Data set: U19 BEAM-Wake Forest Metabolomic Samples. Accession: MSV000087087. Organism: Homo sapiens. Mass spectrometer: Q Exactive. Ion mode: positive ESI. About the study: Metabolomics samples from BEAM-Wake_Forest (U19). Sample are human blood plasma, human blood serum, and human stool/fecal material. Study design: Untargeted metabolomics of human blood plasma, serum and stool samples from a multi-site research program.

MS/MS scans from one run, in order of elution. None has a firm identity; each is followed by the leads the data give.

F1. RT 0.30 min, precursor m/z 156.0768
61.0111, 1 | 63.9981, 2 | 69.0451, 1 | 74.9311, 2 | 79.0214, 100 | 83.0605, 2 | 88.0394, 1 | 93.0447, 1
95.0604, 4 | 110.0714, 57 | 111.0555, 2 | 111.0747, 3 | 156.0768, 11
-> [M+H]+ of C6H9N3O2, probably histidine, NC(Cc1c[nH]cn1)C(=O)O. Some main peaks are unassigned, so the spectrum may be mixed.

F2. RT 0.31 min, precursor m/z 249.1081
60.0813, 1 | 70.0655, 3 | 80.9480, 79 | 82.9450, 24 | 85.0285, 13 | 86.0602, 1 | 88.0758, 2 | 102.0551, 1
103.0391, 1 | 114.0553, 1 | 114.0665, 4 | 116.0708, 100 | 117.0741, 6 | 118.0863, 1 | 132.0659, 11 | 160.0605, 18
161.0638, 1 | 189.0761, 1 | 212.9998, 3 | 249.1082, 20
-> Ion formula probably C8H14N6NaO2+. Another ion of the same compound would help confirm this.
Fragment ions: 85.0285 C4H5O2+; 114.0665 C4H8N3O+; 116.0708 C5H10NO2+; 160.0605 C5H7N5Na+ loss of C3H7NO2; 249.1082 precursor

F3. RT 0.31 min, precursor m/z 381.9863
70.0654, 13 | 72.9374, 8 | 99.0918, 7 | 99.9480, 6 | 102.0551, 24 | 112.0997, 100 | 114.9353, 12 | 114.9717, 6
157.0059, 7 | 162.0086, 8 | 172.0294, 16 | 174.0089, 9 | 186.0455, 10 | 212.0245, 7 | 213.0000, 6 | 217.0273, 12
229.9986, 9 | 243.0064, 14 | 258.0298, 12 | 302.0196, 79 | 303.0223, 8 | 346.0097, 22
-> Reads as iron adduct ion (FeC13H12NO9+).

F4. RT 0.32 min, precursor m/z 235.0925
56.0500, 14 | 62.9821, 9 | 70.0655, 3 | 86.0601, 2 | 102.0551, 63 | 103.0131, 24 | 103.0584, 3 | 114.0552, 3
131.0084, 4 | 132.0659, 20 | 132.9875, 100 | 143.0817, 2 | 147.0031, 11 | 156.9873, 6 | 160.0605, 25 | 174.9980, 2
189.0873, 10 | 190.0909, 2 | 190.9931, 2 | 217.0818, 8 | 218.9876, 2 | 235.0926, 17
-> Tentatively Ethylenediaminetriacetic acid, O=C(O)CNCCN(CC(=O)O)CC(=O)O (C8H14N2O6, [M+H]+).
Structure candidates for C8H14N2O6 [M+H]+, most likely first: Ethylenediaminetriacetic acid, O=C(O)CNCCN(CC(=O)O)CC(=O)O: 0.67; other: 0.33
Fragment ions: 56.0500 C3H6N+; 102.0551 C4H8NO2+; 103.0131 C2H3N2O3+; 131.0084 C3H3N2O4+; 132.0659 C5H10NO3+; 132.9875 C2HN2O5+; 147.0031 C3H3N2O5+ loss of C5H12O; 160.0605 C6H10NO4+ loss of C2H5NO2; 189.0873 C7H13N2O4+ loss of CH2O2; 217.0818 C8H13N2O5+ loss of H2O; 235.0926 precursor

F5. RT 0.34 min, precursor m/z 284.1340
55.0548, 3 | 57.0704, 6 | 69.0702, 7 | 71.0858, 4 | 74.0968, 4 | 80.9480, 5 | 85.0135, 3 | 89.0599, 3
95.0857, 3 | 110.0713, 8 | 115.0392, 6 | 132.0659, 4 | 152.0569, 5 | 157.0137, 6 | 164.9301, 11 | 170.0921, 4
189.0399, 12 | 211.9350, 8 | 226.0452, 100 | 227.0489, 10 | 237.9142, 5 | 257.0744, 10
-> Ion formula probably C10H22NO8+. Another ion of the same compound would help confirm this. Some main peaks are unassigned, so the spectrum may be mixed.

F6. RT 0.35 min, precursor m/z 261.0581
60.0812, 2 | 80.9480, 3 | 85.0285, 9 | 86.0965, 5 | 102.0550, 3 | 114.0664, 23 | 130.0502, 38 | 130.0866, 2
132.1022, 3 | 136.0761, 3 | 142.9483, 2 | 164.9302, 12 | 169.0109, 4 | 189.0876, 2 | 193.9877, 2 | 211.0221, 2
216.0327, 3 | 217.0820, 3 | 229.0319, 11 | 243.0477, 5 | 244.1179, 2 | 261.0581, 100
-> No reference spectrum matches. Formula: undetermined. Precursor loses H2O to 243.0477, CH4O to 229.0319. Low-mass fragments fit 130.0502 C5H8NO3+, 114.0664 C4H8N3O+, 102.0550 C4H8NO2+, 85.0285 C4H5O2+.

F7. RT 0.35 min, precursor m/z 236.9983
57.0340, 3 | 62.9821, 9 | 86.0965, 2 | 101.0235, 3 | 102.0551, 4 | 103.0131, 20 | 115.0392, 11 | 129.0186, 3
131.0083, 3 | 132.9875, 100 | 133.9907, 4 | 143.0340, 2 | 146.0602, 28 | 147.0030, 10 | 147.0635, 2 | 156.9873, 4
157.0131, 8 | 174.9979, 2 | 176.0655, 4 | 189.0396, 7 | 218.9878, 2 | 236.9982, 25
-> Reads as inorganic or metal-containing ion.

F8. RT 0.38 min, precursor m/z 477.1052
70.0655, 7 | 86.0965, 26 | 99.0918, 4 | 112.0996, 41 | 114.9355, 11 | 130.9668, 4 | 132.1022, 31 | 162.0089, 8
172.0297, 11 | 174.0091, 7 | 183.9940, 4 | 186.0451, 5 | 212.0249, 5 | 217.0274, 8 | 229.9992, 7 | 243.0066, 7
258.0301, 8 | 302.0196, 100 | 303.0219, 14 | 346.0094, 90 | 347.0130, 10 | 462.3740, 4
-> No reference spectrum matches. Formula: undetermined. Low-mass fragments fit 132.1022 C6H14NO2+, 86.0965 C5H12N+, 70.0655 C4H8N+.

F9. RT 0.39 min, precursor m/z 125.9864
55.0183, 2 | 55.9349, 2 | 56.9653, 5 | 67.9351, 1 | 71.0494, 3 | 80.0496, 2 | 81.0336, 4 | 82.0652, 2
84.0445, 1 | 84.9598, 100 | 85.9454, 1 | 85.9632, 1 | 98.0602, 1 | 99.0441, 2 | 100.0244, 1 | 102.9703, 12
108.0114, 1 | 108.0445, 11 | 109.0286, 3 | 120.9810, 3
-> Reads as calcium adduct ion (CaC3H4NO2+).

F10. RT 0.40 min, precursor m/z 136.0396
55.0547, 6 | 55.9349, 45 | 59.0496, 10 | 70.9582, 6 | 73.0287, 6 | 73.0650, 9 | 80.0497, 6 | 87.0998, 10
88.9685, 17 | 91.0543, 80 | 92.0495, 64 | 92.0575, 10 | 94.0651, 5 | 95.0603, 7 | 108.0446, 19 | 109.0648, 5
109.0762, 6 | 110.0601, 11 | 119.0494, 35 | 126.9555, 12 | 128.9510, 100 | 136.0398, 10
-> Ion formula probably C7H6NO2+. This scan alone may not settle the call. Some main peaks are unassigned, so the spectrum may be mixed.

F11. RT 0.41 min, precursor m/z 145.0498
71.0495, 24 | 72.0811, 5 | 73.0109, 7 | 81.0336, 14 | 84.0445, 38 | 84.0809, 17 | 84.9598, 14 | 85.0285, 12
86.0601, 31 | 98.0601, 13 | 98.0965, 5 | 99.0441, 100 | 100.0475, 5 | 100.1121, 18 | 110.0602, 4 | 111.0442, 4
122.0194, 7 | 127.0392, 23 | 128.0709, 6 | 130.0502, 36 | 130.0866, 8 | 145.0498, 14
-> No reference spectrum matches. Formula: undetermined. Precursor loses H2O to 127.0392, CH2O2 to 99.0441, CH2O2 + H2O to 81.0336, C2H2O3 to 71.0495. Low-mass fragments fit 127.0392 C6H7O3+, 99.0441 C5H7O2+, 85.0285 C4H5O2+, 84.0445 C4H6NO+, 81.0336 C5H5O+, 71.0495 C4H7O+.

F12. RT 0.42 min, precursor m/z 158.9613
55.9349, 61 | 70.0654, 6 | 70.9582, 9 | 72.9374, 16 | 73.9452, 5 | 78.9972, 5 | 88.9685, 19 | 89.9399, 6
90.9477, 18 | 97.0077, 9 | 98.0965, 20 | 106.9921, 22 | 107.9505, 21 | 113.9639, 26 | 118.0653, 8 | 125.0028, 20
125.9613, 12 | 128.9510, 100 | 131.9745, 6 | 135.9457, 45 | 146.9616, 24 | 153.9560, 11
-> Reads as inorganic or metal-containing ion.

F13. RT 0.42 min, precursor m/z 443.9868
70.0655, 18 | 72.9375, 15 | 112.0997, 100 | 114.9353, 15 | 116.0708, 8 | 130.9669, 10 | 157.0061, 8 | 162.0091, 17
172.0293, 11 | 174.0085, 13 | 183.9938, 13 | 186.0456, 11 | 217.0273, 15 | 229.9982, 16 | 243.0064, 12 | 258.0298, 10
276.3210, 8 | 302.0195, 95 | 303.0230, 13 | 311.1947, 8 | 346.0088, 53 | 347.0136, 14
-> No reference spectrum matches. Formula: undetermined. Low-mass fragments fit 116.0708 C5H10NO2+, 70.0655 C4H8N+.

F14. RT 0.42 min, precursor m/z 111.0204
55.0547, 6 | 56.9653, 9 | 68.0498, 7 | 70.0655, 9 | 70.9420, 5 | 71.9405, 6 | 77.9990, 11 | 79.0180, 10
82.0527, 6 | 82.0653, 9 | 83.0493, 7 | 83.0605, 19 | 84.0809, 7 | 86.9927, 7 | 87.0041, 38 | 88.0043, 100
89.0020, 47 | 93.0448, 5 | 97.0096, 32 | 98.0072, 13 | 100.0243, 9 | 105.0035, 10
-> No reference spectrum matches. Formula: undetermined.

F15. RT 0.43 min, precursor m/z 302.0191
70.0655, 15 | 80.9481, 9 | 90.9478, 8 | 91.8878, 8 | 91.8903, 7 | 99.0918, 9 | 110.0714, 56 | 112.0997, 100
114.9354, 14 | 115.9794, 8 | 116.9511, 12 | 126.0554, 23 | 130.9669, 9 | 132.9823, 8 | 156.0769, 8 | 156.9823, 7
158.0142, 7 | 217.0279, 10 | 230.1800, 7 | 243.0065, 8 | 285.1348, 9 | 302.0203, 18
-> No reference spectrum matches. Formula: undetermined. Low-mass fragments fit 126.0554 C6H8NO2+, 110.0714 C5H8N3+, 99.0918 C5H11N2+, 70.0655 C4H8N+.
